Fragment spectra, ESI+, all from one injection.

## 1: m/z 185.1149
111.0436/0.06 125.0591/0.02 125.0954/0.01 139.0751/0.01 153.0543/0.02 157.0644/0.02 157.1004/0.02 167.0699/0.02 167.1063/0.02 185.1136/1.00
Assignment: Small ions: 167.1063 C10H15O2+, 139.0751 C8H11O2+, 125.0954 C8H13O+, 125.0591 C7H9O2+, 111.0436 C6H7O2+. Observed at 4.4 min.

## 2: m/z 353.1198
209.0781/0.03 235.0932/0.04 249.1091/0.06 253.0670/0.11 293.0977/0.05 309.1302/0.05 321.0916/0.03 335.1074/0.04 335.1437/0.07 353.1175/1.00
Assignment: Ion C15H22NaO8+, likely [M+Na]+ of C15H22O8; structure open. Observed at 4.4 min.
Annotated peaks: m/z 209.0781 C9H14NaO4+ | m/z 235.0932 C11H16NaO4+ | m/z 249.1091 C12H18NaO4+ | m/z 253.0670 C10H14NaO6+ | m/z 293.0977 C13H18NaO6+ | m/z 309.1302 C14H22NaO6+ | m/z 353.1175 precursor

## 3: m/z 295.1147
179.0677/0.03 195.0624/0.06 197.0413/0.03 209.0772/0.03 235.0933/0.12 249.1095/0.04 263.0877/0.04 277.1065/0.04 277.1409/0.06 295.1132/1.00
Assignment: Tentative composition C13H20NaO6+. Observed at 4.5 min.
Annotated peaks: m/z 179.0677 C8H12NaO3+ | m/z 195.0624 C8H12NaO4+ | m/z 197.0413 C7H10NaO5+ | m/z 209.0772 C9H14NaO4+ | m/z 235.0933 C11H16NaO4+ | m/z 249.1095 C12H18NaO4+ | m/z 263.0877 C12H16NaO5+ | m/z 295.1132 precursor

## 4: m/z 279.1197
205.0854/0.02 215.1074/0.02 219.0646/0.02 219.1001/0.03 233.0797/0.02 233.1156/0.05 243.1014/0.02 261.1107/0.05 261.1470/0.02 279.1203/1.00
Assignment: Tentative composition C13H20NaO5+. This scan alone may not settle the call. Observed at 4.5 min.

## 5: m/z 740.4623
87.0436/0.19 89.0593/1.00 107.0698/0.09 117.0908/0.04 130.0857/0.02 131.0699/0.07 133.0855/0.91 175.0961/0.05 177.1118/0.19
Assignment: [M+NH4]+ of C32H66O17, probably HO-PEG16-OH, OCCOCCOCCOCCOCCOCCOCCOCCOCCOCCOCCOCCOCCOCCOCCOCCO. Likely class: Organooxygen compounds. Observed at 4.5 min.
Annotated peaks: m/z 87.0436 C4H7O2+ | m/z 89.0593 C4H9O2+ (*CCOCCO) | m/z 107.0698 C4H11O3+ (*OCCOCCO) | m/z 131.0699 C6H11O3+ | m/z 133.0855 C6H13O3+ (*CCOCCOCCO) | m/z 175.0961 C8H15O4+ | m/z 177.1118 C8H17O4+ (*CCOCCOCCOCCO)
Structure candidates for C32H66O17 [M+NH4]+, most likely first: HO-PEG16-OH, OCCOCCOCCOCCOCCOCCOCCOCCOCCOCCOCCOCCOCCOCCOCCOCCO (84%) | other (16%)

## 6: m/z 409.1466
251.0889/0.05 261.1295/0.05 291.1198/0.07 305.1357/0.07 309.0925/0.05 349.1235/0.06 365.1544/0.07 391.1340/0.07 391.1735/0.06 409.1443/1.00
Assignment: Ion C18H26NaO9+, likely [M+Na]+ of C18H26O9; structure open. Observed at 4.6 min.
Annotated peaks: m/z 251.0889 C11H16NaO5+ | m/z 261.1295 C10H22NaO6+ | m/z 291.1198 C14H20NaO5+ | m/z 305.1357 C15H22NaO5+ | m/z 309.0925 C13H18NaO7+ | m/z 349.1235 C16H22NaO7+ | m/z 391.1340 C18H24NaO8+ | m/z 409.1443 precursor

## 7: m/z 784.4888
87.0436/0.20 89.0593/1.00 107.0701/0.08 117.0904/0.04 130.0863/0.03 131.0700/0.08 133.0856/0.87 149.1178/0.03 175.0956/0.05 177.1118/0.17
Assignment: [M+NH4]+ of C34H70O18, probably HO-PEG17-OH, OCCOCCOCCOCCOCCOCCOCCOCCOCCOCCOCCOCCOCCOCCOCCOCCOCCO. Observed at 4.6 min.
Annotated peaks: m/z 87.0436 C4H7O2+ | m/z 89.0593 C4H9O2+ (*CCOCCO) | m/z 107.0701 C4H11O3+ (*OCCOCCO) | m/z 131.0700 C6H11O3+ | m/z 133.0856 C6H13O3+ (*CCOCCOCCO) | m/z 175.0956 C8H15O4+ | m/z 177.1118 C8H17O4+ (*CCOCCOCCOCCO)
Structure candidates for C34H70O18 [M+NH4]+, most likely first: HO-PEG17-OH, OCCOCCOCCOCCOCCOCCOCCOCCOCCOCCOCCOCCOCCOCCOCCOCCOCCO (87%) | other (13%)

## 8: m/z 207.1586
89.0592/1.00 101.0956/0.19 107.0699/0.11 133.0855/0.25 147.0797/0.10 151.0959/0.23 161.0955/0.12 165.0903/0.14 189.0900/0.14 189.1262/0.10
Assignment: [M+H]+ of C10H22O4; best candidate, uncertain: Triethylene glycol monobutyl ether, CCCCOCCOCCOCCO. Observed at 4.8 min.
Annotated peaks: m/z 89.0592 C4H9O2+ | m/z 101.0956 C6H13O+ | m/z 107.0699 C4H11O3+ | m/z 133.0855 C6H13O3+ | m/z 151.0959 C6H15O4+
Structure candidates for C10H22O4 [M+H]+, most likely first: Triethylene glycol monobutyl ether, CCCCOCCOCCOCCO (64%) | other (36%)

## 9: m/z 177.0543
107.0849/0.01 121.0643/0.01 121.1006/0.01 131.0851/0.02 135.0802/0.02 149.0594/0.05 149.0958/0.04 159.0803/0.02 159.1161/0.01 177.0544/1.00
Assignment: Tentative composition C10H9O3+. This spectrum alone may not be enough to confirm it. Observed at 4.8 min.

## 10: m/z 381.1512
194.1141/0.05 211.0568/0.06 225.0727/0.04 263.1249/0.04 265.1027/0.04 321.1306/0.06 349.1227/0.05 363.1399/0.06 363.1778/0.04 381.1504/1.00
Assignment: Ion C17H26NaO8+, likely [M+Na]+ of C17H26O8; structure open. Observed at 4.8 min.
Annotated peaks: m/z 211.0568 C8H12NaO5+ | m/z 225.0727 C9H14NaO5+ | m/z 263.1249 C13H20NaO4+ | m/z 265.1027 C12H18NaO5+ | m/z 363.1399 C17H24NaO7+ | m/z 381.1504 precursor

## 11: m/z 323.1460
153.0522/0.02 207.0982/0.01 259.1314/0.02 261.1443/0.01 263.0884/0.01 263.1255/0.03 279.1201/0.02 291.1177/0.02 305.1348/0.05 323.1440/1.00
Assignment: Ion C15H24NaO6+, likely [M+Na]+ of C15H24O6; structure open. This scan alone may not settle the call. Observed at 4.9 min.
Annotated peaks: m/z 153.0522 C6H10NaO3+ | m/z 207.0982 C10H16NaO3+ | m/z 261.1443 C14H22NaO3+ | m/z 263.0884 C12H16NaO5+ | m/z 279.1201 C13H20NaO5+ | m/z 305.1348 C15H22NaO5+ | m/z 323.1440 precursor

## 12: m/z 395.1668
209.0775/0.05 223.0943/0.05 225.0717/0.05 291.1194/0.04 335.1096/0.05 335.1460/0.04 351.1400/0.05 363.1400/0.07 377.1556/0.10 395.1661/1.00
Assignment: Tentative composition C18H28NaO8+. Observed at 4.9 min.
Annotated peaks: m/z 209.0775 C9H14NaO4+ | m/z 225.0717 C9H14NaO5+ | m/z 291.1194 C14H20NaO5+ | m/z 335.1096 C15H20NaO7+ | m/z 335.1460 C16H24NaO6+ | m/z 351.1400 C16H24NaO7+ | m/z 363.1400 C17H24NaO7+ | m/z 377.1556 C18H26NaO7+ | m/z 395.1661 precursor

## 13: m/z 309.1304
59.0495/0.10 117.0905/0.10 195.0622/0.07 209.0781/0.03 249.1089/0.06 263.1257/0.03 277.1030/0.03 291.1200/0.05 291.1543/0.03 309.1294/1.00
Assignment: Ion C14H22NaO6+, likely [M+Na]+ of C14H22O6; structure open. Observed at 4.9 min.
Annotated peaks: m/z 59.0495 C3H7O+ | m/z 117.0905 C6H13O2+ | m/z 195.0622 C8H12NaO4+ | m/z 209.0781 C9H14NaO4+ | m/z 249.1089 C12H18NaO4+ | m/z 277.1030 C13H18NaO5+ | m/z 291.1200 C14H20NaO5+ | m/z 309.1294 precursor

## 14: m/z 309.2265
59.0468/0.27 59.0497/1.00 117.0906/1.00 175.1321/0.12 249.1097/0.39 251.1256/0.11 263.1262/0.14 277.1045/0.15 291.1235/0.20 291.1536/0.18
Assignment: [M+H]+ of C15H32O6; a weak lead is PPG (5), CC(O)COC(C)COC(C)COC(C)COC(C)CO or something close to it. This scan alone may not settle the call. Observed at 4.9 min.
Annotated peaks: m/z 59.0497 C3H7O+ | m/z 117.0906 C6H13O2+ | m/z 175.1321 C9H19O3+
Structure candidates for C15H32O6 [M+H]+, most likely first: PPG (5), CC(O)COC(C)COC(C)COC(C)COC(C)CO (47%) | CC(O)COC(C)COCC(C)OCC(C)OCC(C)O (7%) | CC(O)COCC(C)OC(C)COCC(C)OC(C)CO (3%) | other (43%)

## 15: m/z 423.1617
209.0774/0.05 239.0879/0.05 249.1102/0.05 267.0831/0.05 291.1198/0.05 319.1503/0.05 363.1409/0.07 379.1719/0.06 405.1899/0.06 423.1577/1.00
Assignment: Precursor loses CO2 to 379.1719, C2H4O2 to 363.1409, C5H8O4 to 291.1198. Observed at 5.0 min.

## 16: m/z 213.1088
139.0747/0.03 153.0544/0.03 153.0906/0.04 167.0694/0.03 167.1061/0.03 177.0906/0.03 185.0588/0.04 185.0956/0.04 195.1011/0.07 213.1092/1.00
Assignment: Small ions: 153.0544 C8H9O3+, 139.0747 C8H11O2+. Observed at 5.0 min.

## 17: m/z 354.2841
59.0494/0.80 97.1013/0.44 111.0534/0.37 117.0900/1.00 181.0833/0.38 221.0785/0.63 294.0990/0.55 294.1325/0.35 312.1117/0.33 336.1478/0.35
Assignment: Composition C17H40NO6+; not identified further. This scan alone may not settle the call. Observed at 5.0 min.

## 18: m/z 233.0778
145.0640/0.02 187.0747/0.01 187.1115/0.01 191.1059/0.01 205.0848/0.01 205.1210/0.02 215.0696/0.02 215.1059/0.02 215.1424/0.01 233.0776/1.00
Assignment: Composition C11H14NaO4+; not identified further. Another ion of the same compound would help confirm this. Observed at 5.0 min.

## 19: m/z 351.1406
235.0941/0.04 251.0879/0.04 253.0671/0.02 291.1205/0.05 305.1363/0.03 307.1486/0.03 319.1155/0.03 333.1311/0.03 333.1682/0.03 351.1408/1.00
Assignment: Ion C16H24NaO7+, likely [M+Na]+ of C16H24O7; structure open. Observed at 5.0 min.

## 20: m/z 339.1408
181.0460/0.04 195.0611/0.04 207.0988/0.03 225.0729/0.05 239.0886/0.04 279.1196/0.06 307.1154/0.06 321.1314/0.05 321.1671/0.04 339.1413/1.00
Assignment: Ion C15H24NaO7+, likely [M+Na]+ of C15H24O7; structure open. Observed at 5.1 min.
Annotated peaks: m/z 181.0460 C7H10NaO4+ | m/z 195.0611 C8H12NaO4+ | m/z 207.0988 C10H16NaO3+ | m/z 225.0729 C9H14NaO5+ | m/z 239.0886 C10H16NaO5+ | m/z 279.1196 C13H20NaO5+ | m/z 339.1413 precursor

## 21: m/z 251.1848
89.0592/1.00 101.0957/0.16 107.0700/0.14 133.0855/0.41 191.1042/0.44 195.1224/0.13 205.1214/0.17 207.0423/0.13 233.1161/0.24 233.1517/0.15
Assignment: [M+H]+ of C12H26O5; a weak lead is Tetraethyleneglycol monobutyl ether, CCCCOCCOCCOCCOCCO or something close to it. Observed at 5.1 min.
Annotated peaks: m/z 89.0592 C4H9O2+ | m/z 101.0957 C6H13O+ | m/z 107.0700 C4H11O3+ | m/z 133.0855 C6H13O3+ | m/z 195.1224 C8H19O5+
Structure candidates for C12H26O5 [M+H]+, most likely first: Tetraethyleneglycol monobutyl ether, CCCCOCCOCCOCCOCCO (35%) | other (65%)

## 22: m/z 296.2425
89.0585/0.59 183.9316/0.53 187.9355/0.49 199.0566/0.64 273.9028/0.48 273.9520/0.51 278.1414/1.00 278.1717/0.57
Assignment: Composition C14H34NO5+; not identified further. This scan alone may not settle the call. Observed at 5.1 min.

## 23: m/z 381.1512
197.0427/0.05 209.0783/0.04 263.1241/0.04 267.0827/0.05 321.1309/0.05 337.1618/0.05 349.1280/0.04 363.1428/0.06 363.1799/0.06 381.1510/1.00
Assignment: Ion C17H26NaO8+, likely [M+Na]+ of C17H26O8; structure open. Observed at 5.2 min.
Annotated peaks: m/z 197.0427 C9H9O5+ | m/z 209.0783 C9H14NaO4+ | m/z 263.1241 C13H20NaO4+ | m/z 267.0827 C11H16NaO6+ | m/z 337.1618 C16H26NaO6+ | m/z 381.1510 precursor

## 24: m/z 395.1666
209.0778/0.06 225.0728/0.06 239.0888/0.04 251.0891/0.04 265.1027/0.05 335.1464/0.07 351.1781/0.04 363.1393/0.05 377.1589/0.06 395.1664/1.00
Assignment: Tentative composition C18H28NaO8+. Observed at 5.2 min.
Annotated peaks: m/z 209.0778 C9H14NaO4+ | m/z 225.0728 C9H14NaO5+ | m/z 239.0888 C10H16NaO5+ | m/z 265.1027 C12H18NaO5+ | m/z 363.1393 C17H24NaO7+ | m/z 395.1664 precursor

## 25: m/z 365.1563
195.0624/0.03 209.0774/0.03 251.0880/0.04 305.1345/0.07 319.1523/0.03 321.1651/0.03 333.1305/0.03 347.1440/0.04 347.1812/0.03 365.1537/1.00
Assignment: Ion C17H26NaO7+, likely [M+Na]+ of C17H26O7; structure open. Observed at 5.3 min.
Annotated peaks: m/z 195.0624 C8H12NaO4+ | m/z 209.0774 C9H14NaO4+ | m/z 251.0880 C11H16NaO5+ | m/z 305.1345 C15H22NaO5+ | m/z 321.1651 C16H26NaO5+ | m/z 333.1305 C16H22NaO6+ | m/z 365.1537 precursor

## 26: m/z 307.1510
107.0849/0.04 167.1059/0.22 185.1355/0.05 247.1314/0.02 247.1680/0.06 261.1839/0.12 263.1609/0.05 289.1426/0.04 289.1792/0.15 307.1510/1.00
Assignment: Ion C15H24NaO5+, likely [M+Na]+ of C15H24O5; structure open. Observed at 5.4 min.

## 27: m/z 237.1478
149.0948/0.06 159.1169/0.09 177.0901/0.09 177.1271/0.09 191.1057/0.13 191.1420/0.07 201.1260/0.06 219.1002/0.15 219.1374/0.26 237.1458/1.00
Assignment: Precursor loses H2O to 219.1374, CH2O2 to 191.1420, C2H6O to 191.1057, C2H4O2 to 177.1271. Observed at 5.4 min.

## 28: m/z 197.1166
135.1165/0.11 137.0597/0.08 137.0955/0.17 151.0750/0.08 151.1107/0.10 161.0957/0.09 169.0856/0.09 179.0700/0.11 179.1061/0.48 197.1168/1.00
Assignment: [M+H]+ of C11H16O3; a weak lead is Loliolide, CC1(C)CC(O)CC2(C)OC(=O)C=C12 or something close to it. Observed at 5.4 min.
Annotated peaks: m/z 135.1165 C10H15+ | m/z 137.0597 C8H9O2+ | m/z 137.0955 C9H13O+ | m/z 151.0750 C9H11O2+ | m/z 151.1107 C10H15O+ | m/z 161.0957 C11H13O+ | m/z 169.0856 C9H13O3+ | m/z 179.1061 C11H15O2+ | m/z 197.1168 precursor
Structure candidates for C11H16O3 [M+H]+, most likely first: Loliolide, CC1(C)CC(O)CC2(C)OC(=O)C=C12 (24%) | other (76%)

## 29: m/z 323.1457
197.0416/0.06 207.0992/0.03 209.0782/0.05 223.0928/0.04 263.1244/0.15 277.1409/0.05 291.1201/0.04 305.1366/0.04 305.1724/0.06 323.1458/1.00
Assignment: Ion C15H24NaO6+, likely [M+Na]+ of C15H24O6; structure open. This scan alone may not settle the call. Observed at 5.6 min.
Annotated peaks: m/z 197.0416 C7H10NaO5+ | m/z 207.0992 C10H16NaO3+ | m/z 209.0782 C9H14NaO4+ | m/z 223.0928 C10H16NaO4+ | m/z 263.1244 C13H20NaO4+ | m/z 277.1409 C14H22NaO4+ | m/z 291.1201 C14H20NaO5+ | m/z 323.1458 precursor

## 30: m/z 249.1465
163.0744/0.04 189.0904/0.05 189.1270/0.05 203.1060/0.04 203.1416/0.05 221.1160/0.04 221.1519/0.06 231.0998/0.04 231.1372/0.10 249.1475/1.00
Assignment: Precursor loses CO to 221.1519, C2H4 to 221.1160, CH2O2 to 203.1416. Observed at 5.6 min.

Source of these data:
Source given for the study: environmental samples
MS platform: LTQ Orbitrap Elite
Study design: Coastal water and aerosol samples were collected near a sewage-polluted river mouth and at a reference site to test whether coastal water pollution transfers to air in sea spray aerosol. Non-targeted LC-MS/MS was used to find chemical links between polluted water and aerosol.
Sample: material: sea spray aerosol on filter
Dataset: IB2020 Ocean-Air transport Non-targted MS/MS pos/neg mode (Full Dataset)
